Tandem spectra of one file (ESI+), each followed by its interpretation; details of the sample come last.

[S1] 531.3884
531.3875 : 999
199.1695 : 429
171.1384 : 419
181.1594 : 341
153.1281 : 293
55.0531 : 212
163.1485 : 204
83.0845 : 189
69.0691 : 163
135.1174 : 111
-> Fragments with one fitting formula: 171.1384 C10H19O2+, 163.1485 C12H19+, 153.1281 C10H17O+, 135.1174 C10H15+. Candidate ion formulas, none certain: C29H55O8+, score 0.43. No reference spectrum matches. RT = 1108 s

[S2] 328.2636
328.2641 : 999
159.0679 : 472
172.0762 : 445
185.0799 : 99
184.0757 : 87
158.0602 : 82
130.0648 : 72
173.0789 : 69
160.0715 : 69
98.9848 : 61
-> [M+H]+ of C22H33NO; a weak lead is 2-Tridecyl-1H-quinolin-4-one, CCCCCCCCCCCCCc1cc(=O)c2ccccc2[nH]1 or something close to it. Class: Quinolines and derivatives. RT = 1108 s.
Chance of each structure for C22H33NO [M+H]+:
- 2-Tridecyl-1H-quinolin-4-one, CCCCCCCCCCCCCc1cc(=O)c2ccccc2[nH]1, p=65%
- none of these, p=35%
Assigned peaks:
- 328.2641 = C22H34NO+ (precursor)
- 172.0762 = C11H10NO+
- 159.0679 = C10H9NO+•
- 158.0602 = C10H8NO+
- 130.0648 = C9H8N+

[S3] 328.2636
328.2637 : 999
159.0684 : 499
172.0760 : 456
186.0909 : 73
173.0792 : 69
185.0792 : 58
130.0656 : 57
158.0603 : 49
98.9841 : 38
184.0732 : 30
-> [M+H]+ of C22H33NO; a weak lead is 2-Tridecyl-1H-quinolin-4-one, CCCCCCCCCCCCCc1cc(=O)c2ccccc2[nH]1 or something close to it. Class: Quinolines and derivatives. RT = 1108 s.
Chance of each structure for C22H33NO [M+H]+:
- 2-Tridecyl-1H-quinolin-4-one, CCCCCCCCCCCCCc1cc(=O)c2ccccc2[nH]1, p=67%
- none of these, p=33%
Assigned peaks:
- 328.2637 = C22H34NO+ (precursor)
- 186.0909 = C12H12NO+
- 172.0760 = C11H10NO+
- 159.0684 = C10H9NO+•
- 158.0603 = C10H8NO+
- 130.0656 = C9H8N+

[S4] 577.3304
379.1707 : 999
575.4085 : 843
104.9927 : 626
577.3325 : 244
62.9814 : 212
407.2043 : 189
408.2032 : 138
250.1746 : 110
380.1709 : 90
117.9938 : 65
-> No formula scored well. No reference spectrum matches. RT = 1107 s

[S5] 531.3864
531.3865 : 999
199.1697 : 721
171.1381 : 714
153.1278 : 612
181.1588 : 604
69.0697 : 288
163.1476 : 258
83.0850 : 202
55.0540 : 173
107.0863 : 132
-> Ion formula probably C27H56NaO8+. This ion alone may not settle the call. RT = 1105 s.
Assigned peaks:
- 531.3865 = C27H56NaO8+ (precursor)
- 199.1697 = C12H23O2+
- 181.1588 = C12H21O+
- 171.1381 = C10H19O2+
- 163.1476 = C12H19+
- 153.1278 = C10H17O+
- 107.0863 = C8H11+
- 83.0850 = C6H11+
- 69.0697 = C5H9+
- 55.0540 = C4H7+

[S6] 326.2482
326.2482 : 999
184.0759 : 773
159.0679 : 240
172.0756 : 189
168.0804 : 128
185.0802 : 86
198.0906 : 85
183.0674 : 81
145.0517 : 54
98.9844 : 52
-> Candidate ion formulas, none certain: C22H32NO+, score 0.87. Top candidate: [M+H]+ of C22H31NO. Under C22H32NO+: fragments: 184.0759 C12H10NO+, 172.0756 C11H10NO+, 168.0804 C12H10N+. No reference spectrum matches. RT = 1107 s

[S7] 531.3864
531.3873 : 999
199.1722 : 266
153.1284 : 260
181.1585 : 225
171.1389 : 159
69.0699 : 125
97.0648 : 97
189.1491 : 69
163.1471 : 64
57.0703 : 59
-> Ion formula probably C27H56NaO8+. This ion alone may not settle the call. RT = 1109 s.
Assigned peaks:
- 531.3873 = C27H56NaO8+ (precursor)
- 189.1491 = C10H21O3+
- 181.1585 = C12H21O+
- 171.1389 = C10H19O2+
- 153.1284 = C10H17O+
- 97.0648 = C6H9O+
- 69.0699 = C5H9+
- 57.0703 = C4H9+

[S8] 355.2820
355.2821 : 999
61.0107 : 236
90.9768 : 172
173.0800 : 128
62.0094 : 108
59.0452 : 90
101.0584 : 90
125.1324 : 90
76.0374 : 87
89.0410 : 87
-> Fragments with one fitting formula: 125.1324 C9H17+. No formula scored well. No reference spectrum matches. RT = 1108 s

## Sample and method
Organism or sample type: Pseudomonas aeruginosa
Acquired on: timsTOF Pro
Preparation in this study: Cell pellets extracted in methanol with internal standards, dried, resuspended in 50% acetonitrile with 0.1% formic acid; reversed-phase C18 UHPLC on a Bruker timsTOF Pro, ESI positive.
Strain: isolate Psae1837
Material: bacterial cell pellet
Method: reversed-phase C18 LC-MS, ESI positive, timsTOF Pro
Medium: LB medium
Extract: methanol
Time: grown to OD600 about 2
Study: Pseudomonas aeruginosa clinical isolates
